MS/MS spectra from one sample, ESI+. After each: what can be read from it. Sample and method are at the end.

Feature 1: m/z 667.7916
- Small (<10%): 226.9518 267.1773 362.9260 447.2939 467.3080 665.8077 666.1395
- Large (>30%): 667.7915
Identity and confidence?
Likely inorganic or metal-containing ion. This scan alone may not settle the call. Elutes at 10.0 min.

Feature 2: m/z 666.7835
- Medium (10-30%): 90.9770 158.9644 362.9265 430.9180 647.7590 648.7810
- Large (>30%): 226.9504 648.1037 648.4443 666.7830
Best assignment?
Likely inorganic or metal-containing ion. This scan alone may not settle the call. Elutes at 9.9 min.

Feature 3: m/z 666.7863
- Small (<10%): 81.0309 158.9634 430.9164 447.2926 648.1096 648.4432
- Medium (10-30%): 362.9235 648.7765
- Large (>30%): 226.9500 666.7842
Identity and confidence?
Likely inorganic or metal-containing ion. This scan alone may not settle the call. Elutes at 9.9 min.

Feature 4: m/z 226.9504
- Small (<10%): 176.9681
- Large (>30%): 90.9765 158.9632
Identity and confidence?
Probably not a sample metabolite as such: salt cluster ion, C3HO4F3Na3+. This scan alone may not settle the call. Elutes at 9.7 min.

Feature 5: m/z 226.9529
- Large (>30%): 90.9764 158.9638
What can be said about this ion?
Probably not a sample metabolite as such: salt cluster ion, C3HO4F3Na3+. Elutes at 9.4 min.

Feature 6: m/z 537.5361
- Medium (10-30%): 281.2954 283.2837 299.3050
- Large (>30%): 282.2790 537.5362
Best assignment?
Fragments: 299.3050 C18H39N2O+, 282.2790 C18H36NO+. Tentatively N-[2-(hexadecanoylamino)ethyl]hexadecanamide, CCCCCCCCCCCCCCCC(=O)NCCNC(=O)CCCCCCCCCCCCCCC or a related isomer (C34H68N2O2, [M+H]+). Likely class: Fatty Acyls. Elutes at 10.5 min.
Ranked candidates for C34H68N2O2 [M+H]+: N-[2-(hexadecanoylamino)ethyl]hexadecanamide, CCCCCCCCCCCCCCCC(=O)NCCNC(=O)CCCCCCCCCCCCCCC (0.68); something else (0.32)

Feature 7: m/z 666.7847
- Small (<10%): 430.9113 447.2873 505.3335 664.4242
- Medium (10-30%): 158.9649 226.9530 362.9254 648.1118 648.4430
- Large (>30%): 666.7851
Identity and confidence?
Likely inorganic or metal-containing ion. This scan alone may not settle the call. Elutes at 9.9 min.

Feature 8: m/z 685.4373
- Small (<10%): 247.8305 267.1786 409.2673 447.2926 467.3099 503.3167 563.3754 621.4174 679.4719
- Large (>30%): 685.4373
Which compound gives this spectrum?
Best ion formula, uncertain: C42H63NaO4P+. Another ion of the same compound would help confirm this. Elutes at 10.3 min.

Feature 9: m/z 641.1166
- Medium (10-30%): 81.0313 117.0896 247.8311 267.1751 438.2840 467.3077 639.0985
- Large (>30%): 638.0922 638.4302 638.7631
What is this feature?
Best ion formula, uncertain: C30H25O16+. This scan alone may not settle the call. Much of the strong signal is not assigned to this ion. Elutes at 9.7 min.

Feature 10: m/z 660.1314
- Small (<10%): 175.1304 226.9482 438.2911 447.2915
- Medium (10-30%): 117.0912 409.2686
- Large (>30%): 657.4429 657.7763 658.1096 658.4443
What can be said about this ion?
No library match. Formula: undetermined. Small ions: 117.0912 C6H13O2+. Elutes at 9.9 min.

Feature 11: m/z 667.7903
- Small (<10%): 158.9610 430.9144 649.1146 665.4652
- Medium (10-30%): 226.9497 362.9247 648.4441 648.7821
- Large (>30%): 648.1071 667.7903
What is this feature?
Likely inorganic or metal-containing ion. This scan alone may not settle the call. Elutes at 9.9 min.

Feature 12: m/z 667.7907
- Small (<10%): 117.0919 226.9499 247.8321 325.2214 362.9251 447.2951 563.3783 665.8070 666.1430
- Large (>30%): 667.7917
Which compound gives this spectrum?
Likely inorganic or metal-containing ion. This scan alone may not settle the call. Elutes at 10.0 min.

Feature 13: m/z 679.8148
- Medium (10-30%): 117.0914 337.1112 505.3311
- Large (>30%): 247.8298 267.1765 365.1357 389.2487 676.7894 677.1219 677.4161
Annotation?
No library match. Formula: undetermined. Small ions: 117.0914 C6H13O2+. Elutes at 10.2 min.

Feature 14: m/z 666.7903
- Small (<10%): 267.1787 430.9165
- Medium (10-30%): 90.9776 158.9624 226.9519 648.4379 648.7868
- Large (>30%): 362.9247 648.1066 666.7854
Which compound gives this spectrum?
Likely inorganic or metal-containing ion. This scan alone may not settle the call. Elutes at 9.9 min.

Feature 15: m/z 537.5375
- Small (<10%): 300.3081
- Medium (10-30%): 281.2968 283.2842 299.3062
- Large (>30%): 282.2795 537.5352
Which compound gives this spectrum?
Tentatively N-[2-(hexadecanoylamino)ethyl]hexadecanamide, CCCCCCCCCCCCCCCC(=O)NCCNC(=O)CCCCCCCCCCCCCCC or a related isomer (C34H68N2O2, [M+H]+). This scan alone may not settle the call. Elutes at 10.4 min.
Ranked candidates for C34H68N2O2 [M+H]+: N-[2-(hexadecanoylamino)ethyl]hexadecanamide, CCCCCCCCCCCCCCCC(=O)NCCNC(=O)CCCCCCCCCCCCCCC (0.68); something else (0.32)

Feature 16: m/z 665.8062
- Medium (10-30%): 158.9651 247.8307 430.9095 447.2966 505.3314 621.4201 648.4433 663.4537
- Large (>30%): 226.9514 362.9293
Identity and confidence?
Likely inorganic or metal-containing ion. Elutes at 9.9 min.

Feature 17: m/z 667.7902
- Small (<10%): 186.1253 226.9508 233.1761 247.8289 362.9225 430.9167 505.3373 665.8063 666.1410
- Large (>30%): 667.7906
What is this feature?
Likely inorganic or metal-containing ion. Elutes at 10.0 min.

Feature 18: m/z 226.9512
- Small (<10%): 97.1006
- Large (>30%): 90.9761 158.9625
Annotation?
Probably not a sample metabolite as such: salt cluster ion, C3H3O6Na4+. Elutes at 9.8 min.

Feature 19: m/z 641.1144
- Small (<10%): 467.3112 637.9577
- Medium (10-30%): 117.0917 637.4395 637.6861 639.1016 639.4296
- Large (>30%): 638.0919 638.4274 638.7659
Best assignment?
Best ion formula, uncertain: C30H25O16+. This scan alone may not settle the call. Much of the strong signal is not assigned to this ion. Elutes at 9.7 min.

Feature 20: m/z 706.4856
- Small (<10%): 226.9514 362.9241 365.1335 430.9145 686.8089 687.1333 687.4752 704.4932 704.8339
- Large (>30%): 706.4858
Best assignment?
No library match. Formula: undetermined. Elutes at 10.5 min.

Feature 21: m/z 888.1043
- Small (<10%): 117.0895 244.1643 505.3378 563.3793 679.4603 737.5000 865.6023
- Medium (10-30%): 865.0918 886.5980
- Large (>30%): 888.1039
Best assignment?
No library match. Formula: undetermined. Elutes at 9.4 min.

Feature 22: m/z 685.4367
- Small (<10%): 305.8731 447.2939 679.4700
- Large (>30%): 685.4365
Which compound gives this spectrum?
Best ion formula, uncertain: C42H63NaO4P+. Another ion of the same compound would help confirm this. Elutes at 10.3 min.

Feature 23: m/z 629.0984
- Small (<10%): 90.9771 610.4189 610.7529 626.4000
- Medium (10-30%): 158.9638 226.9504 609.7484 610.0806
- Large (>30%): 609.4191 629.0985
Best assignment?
Likely inorganic or metal-containing ion. This scan alone may not settle the call. Elutes at 9.4 min.

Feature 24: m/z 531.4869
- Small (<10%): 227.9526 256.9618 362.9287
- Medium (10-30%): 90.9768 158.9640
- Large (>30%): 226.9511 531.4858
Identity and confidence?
Composition C32H64N2NaO2+; not identified further. Another ion of the same compound would help confirm this. Much of the strong signal is not assigned to this ion. Elutes at 9.7 min.

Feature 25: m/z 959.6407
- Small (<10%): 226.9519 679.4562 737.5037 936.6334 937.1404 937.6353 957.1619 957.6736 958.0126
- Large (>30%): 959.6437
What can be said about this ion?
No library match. Formula: undetermined. Elutes at 9.9 min.

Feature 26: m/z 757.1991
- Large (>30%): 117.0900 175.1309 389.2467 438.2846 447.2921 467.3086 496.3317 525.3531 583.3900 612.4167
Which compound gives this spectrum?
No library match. Formula: undetermined. Elutes at 9.2 min.

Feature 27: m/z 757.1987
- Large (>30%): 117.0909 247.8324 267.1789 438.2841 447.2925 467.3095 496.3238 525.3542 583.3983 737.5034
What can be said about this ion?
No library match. Formula: undetermined. Elutes at 9.3 min.

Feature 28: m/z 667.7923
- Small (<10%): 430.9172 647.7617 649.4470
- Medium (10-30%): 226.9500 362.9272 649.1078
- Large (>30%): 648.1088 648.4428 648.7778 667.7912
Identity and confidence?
Likely inorganic or metal-containing ion. This scan alone may not settle the call. Elutes at 9.8 min.

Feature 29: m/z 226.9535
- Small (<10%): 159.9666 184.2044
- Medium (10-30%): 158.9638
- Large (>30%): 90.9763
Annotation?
Probably not a sample metabolite as such: salt cluster ion, C3HO4F3Na3+. Elutes at 9.7 min.

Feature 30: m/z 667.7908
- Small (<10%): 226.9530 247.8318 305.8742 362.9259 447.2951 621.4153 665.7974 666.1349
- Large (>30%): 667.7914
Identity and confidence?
Likely inorganic or metal-containing ion. This scan alone may not settle the call. Elutes at 10.0 min.

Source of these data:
Sample origin: Homo sapiens
Acquired on: maXis
Study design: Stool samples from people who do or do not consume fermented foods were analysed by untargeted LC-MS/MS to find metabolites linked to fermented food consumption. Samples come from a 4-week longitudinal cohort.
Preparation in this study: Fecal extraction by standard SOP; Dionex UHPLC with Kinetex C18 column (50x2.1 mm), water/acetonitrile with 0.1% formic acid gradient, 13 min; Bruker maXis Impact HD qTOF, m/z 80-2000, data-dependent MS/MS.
Sample: material: feces
Data set: Danone fermentation study
